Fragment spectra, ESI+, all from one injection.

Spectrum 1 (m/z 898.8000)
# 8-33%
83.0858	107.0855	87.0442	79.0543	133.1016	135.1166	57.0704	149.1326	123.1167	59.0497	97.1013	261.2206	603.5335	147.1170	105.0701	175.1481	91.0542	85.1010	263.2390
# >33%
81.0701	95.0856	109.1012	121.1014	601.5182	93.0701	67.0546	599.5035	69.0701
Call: Small ions: 149.1326 C11H17+, 147.1170 C11H15+, 135.1166 C10H15+, 123.1167 C9H15+, 109.1012 C8H13+, 107.0855 C8H11+, 105.0701 C8H9+, 97.1013 C7H13+, 95.0856 C7H11+, 93.0701 C7H9+, 91.0542 C7H7+, 87.0442 C4H7O2+, 85.1010 C6H13+, 83.0858 C6H11+, 81.0701 C6H9+, 79.0543 C6H7+, 69.0701 C5H9+, 67.0546 C5H7+, 59.0497 C3H7O+, 57.0704 C4H9+. tR 381 s.

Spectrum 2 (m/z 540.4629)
# <8%
105.0700 [C8H9+]	59.0497 [C3H7O+]	95.0856 [C7H11+]	83.0858 [C6H11+]	447.3499	109.1012 [C8H13+]	87.0443 [C4H7O2+]	67.0547 [C5H7+]
# 8-33%
85.0649 [C5H9O+]	147.1169 [C11H15+]	129.0546 [C6H9O3+]	151.1117 [C10H15O+]	157.1012 [C12H13+]	165.1274 [C11H17O+]	81.0699 [C6H9+]	55.0547 [C4H7+]
# >33%
99.0441 [C5H7O2+]	193.1223 [C12H17O2+]	211.1328 [C12H19O3+]	133.1010	175.1120 [C12H15O+]	113.0598 [C6H9O2+]	101.0598 [C5H9O2+]
Call: Tentative composition C32H62NO5+. tR 398 s.

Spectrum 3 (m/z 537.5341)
# <8%
283.2834
# 8-33%
281.2945 [C18H37N2+]	299.3055 [C18H39N2O+]
# >33%
282.2785 [C18H36NO+]
Call: [M+H]+ of C34H68N2O2; probably N-[2-(hexadecanoylamino)ethyl]hexadecanamide, CCCCCCCCCCCCCCCC(=O)NCCNC(=O)CCCCCCCCCCCCCCC or a near isomer. tR 396 s.
Candidates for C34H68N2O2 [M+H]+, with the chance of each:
N-[2-(hexadecanoylamino)ethyl]hexadecanamide, CCCCCCCCCCCCCCCC(=O)NCCNC(=O)CCCCCCCCCCCCCCC (0.72)
2-hexyl-N-[2-(2-hexyldecanoylamino)ethyl]decanamide, CCCCCCCCC(CCCCCC)C(=O)NCCNC(=O)C(CCCCCC)CCCCCCCC (0.04)
other (0.24)

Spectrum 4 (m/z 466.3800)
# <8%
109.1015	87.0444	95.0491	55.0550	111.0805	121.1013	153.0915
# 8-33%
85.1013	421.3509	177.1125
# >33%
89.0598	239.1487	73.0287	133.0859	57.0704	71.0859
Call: Small ions: 109.1015 C8H13+, 89.0598 C4H9O2+, 87.0444 C4H7O2+, 85.1013 C6H13+, 73.0287 C3H5O2+, 71.0859 C5H11+, 57.0704 C4H9+. Possible markers: 89.0598 (polyethylene glycol unit). tR 381 s.

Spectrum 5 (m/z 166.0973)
# <8%
125.9722	102.9565	138.1025 [C7H12N3+ (CO lost)]	123.0664	84.9461	123.0746
# 8-33%
83.0605 [C4H7N2+ (C4H5NO lost)]	107.0602 [C6H7N2+ (C2H5NO lost)]	148.0868 [C8H10N3+ (H2O lost)]
# >33%
124.0870 [C6H10N3+ (C2H2O lost)]	125.0822	122.0713 [C6H8N3+ (C2H4O lost)]	166.0976 [precursor]
Call: C8H12N3O+; most likely C8H11N3O as [M+H]+. No structure assigned. tR 388 s.
Candidates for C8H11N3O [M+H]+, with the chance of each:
N-[(2-methylpyrimidin-4-yl)methyl]acetamide, CC(=O)NCc1ccnc(C)n1 (0.05)
CC(=O)Cc1cnc(C)nc1N (in silico) (0.05)
Cc1ncc(CCC=O)c(N)n1 (in silico) (0.03)
other (0.87)

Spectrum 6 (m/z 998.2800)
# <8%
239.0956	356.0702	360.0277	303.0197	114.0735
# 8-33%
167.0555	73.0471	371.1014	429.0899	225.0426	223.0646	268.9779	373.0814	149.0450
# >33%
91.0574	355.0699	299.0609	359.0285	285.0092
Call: Likely siloxane background ion. tR 393 s.

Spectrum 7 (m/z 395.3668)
# 8-33%
71.0859 [C5H11+]	109.1013 [C8H13+]	57.0704 [C4H9+]	85.1013 [C6H13+]	69.0703 [C5H9+]	107.0857 [C8H11+]	173.1323 [C13H17+]	83.0858 [C6H11+]	105.0700 [C8H9+]	161.1326 [C12H17+]	131.0860 [C10H11+]	111.1169 [C8H15+]	97.1012 [C7H13+]	93.0700 [C7H9+]	123.1164 [C9H15+]	199.1485 [C15H19+]	119.0852 [C9H11+]	67.0545 [C5H7+]	157.1011 [C12H13+]	213.1639 [C16H21+]	135.1164 [C10H15+]
# >33%
395.3686 [precursor]	145.1012 [C11H13+]	81.0700 [C6H9+]	159.1171 [C12H15+]	133.1012	147.1170 [C11H15+]	95.0855 [C7H11+]
Call: C29H47+; most likely C29H50O2 as [M+H-2H2O]+. No structure assigned. Likely class: Steroids and steroid derivatives. tR 377 s.

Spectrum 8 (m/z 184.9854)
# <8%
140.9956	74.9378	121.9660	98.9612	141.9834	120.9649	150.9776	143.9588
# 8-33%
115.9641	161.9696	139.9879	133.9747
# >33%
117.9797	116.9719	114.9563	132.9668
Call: Likely inorganic or metal-containing ion. tR 377 s.

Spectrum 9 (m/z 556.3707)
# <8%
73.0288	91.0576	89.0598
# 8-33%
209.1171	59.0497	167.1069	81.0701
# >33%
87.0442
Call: Ranked ion formulas (unconfirmed): C26H54NO11+ 0.17. Small ions: 87.0442 C4H7O2+, 81.0701 C6H9+, 73.0288 C3H5O2+, 59.0497 C3H7O+. tR 384 s.

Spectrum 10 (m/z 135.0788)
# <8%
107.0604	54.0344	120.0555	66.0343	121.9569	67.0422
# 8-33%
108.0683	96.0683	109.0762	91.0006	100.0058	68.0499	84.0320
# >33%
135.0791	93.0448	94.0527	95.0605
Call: Losses from the precursor: HCN to 108.0683. Small ions: 107.0604 C6H7N2+, 95.0605 C5H7N2+, 93.0448 C5H5N2+, 68.0499 C4H6N+, 66.0343 C4H4N+. tR 395 s.

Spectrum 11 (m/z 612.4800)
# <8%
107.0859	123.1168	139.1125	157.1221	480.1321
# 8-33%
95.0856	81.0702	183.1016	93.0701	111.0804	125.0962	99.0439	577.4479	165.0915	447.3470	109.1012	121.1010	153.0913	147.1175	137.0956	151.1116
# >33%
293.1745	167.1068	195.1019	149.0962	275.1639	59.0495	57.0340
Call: Ranked ion formulas (unconfirmed): C35H66NO7+ 0.25. Small ions: 147.1175 C11H15+, 139.1125 C9H15O+, 123.1168 C9H15+, 109.1012 C8H13+, 107.0859 C8H11+, 95.0856 C7H11+, 93.0701 C7H9+, 81.0702 C6H9+, 59.0495 C3H7O+, 57.0340 C3H5O+. tR 382 s.

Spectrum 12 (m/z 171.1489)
# <8%
55.0548 [C4H7+]
# 8-33%
83.0856 [C6H11+ (C3H8N2O lost)]
# >33%
171.1492 [precursor]	89.0710 [C3H9N2O+ (C6H10 lost)]	72.0447 [C3H6NO+ (C6H13N lost)]
Call: C9H19N2O+; most likely C9H18N2O as [M+H]+. No structure assigned. tR 396 s.
Candidates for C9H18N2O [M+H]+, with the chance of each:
3-Cyclohexyl-1,1-dimethylurea, CN(C)C(=O)NC1CCCCC1 (0.28)
other (0.72)

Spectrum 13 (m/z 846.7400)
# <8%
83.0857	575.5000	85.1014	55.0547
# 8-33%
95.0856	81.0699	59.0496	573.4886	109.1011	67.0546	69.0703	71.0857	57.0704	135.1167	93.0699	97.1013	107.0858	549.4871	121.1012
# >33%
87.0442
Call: Small ions: 135.1167 C10H15+, 109.1011 C8H13+, 107.0858 C8H11+, 97.1013 C7H13+, 95.0856 C7H11+, 93.0699 C7H9+, 87.0442 C4H7O2+, 85.1014 C6H13+, 83.0857 C6H11+, 81.0699 C6H9+, 71.0857 C5H11+, 69.0703 C5H9+, 67.0546 C5H7+, 59.0496 C3H7O+, 57.0704 C4H9+, 55.0547 C4H7+. tR 398 s.

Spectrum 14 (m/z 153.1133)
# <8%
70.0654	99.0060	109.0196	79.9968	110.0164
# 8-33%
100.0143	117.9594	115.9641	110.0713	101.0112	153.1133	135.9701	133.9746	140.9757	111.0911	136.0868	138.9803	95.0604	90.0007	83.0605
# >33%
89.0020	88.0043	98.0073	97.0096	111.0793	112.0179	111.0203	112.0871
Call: Tentative composition C7H13N4+. Some main peaks are unassigned, so the spectrum may be mixed. tR 383 s.

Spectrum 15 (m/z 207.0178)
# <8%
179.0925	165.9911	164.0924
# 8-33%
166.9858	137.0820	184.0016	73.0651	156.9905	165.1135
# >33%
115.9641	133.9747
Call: Likely inorganic or metal-containing ion. A better scan would help confirm this. tR 383 s.

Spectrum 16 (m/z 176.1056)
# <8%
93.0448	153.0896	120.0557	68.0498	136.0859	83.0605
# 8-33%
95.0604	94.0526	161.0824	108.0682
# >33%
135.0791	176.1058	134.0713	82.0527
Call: Tentative composition C11H14NO+. This spectrum alone may not be enough to confirm it. tR 392 s.

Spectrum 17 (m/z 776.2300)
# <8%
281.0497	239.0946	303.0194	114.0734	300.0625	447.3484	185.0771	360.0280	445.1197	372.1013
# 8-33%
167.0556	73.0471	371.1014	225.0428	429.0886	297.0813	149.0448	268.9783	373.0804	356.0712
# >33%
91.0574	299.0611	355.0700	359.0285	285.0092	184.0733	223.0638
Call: Likely siloxane background ion. tR 381 s.

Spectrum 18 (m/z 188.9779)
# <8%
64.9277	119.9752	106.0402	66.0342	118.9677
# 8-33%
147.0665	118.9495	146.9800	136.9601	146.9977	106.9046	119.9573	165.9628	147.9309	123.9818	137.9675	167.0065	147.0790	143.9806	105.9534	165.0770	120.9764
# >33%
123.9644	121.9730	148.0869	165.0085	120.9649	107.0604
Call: Likely inorganic or metal-containing ion. tR 386 s.

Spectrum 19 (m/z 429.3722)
# <8%
175.1119 [C12H15O+]	159.1169 [C12H15+]	393.3523 [C29H45+ (2 H2O lost)]	107.0854 [C8H11+]	69.0702 [C5H9+]	135.1168 [C10H15+]	157.1010 [C12H13+]	71.0859 [C5H11+]	85.1011 [C6H13+]	121.1012	57.0703 [C4H9+]	147.1169 [C11H15+]	123.1169 [C9H15+]	83.0856 [C6H11+]	97.1012 [C7H13+]	145.1012 [C11H13+]	93.0700 [C7H9+]	133.1015	111.1168 [C8H15+]	149.1327 [C11H17+]	119.0855 [C9H11+]	185.1323 [C14H17+]	163.1480 [C12H19+]
# 8-33%
81.0700 [C6H9+]	95.0855 [C7H11+]	411.3624 [C29H47O+ (H2O lost)]	109.1013 [C8H13+]
# >33%
429.3728 [precursor]
Call: Tentatively CCC(CCC(C)C1CCC2C3C(=O)C=C4CC(O)CCC4(C)C3CCC12C)C(C)C or a related isomer (C29H48O2, [M+H]+). Likely class: Steroids and steroid derivatives. tR 380 s.
Candidates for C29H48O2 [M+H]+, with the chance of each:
CCC(CCC(C)C1CCC2C3C(=O)C=C4CC(O)CCC4(C)C3CCC12C)C(C)C (0.40)
Stigmastane-3,6-dione, CCC(CCC(C)C1CCC2C3CC(=O)C4CC(=O)CCC4(C)C3CCC12C)C(C)C (0.08)
CCC(CCC(C)C1CCC2C3C(C=O)=C4CC(O)CCC4(C)C3CCC12C)C(C)C (0.04)
CCC(CCC(C)C1CCC2C3C(=O)C(=O)C4CCCCC4(C)C3CCC12C)C(C)C (0.03)
other (0.45)

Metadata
Organism or sample type: Homo sapiens
MS platform: Q Exactive
Study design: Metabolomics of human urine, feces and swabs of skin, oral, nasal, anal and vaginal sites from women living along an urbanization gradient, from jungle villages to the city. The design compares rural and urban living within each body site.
Extract: ethanol-water (9:1)
Material: vagina
Method: C18 positive ESI, Q Exactive
Clinical group: healthy
Dataset: Amerindians UrbanizationGradient
Repository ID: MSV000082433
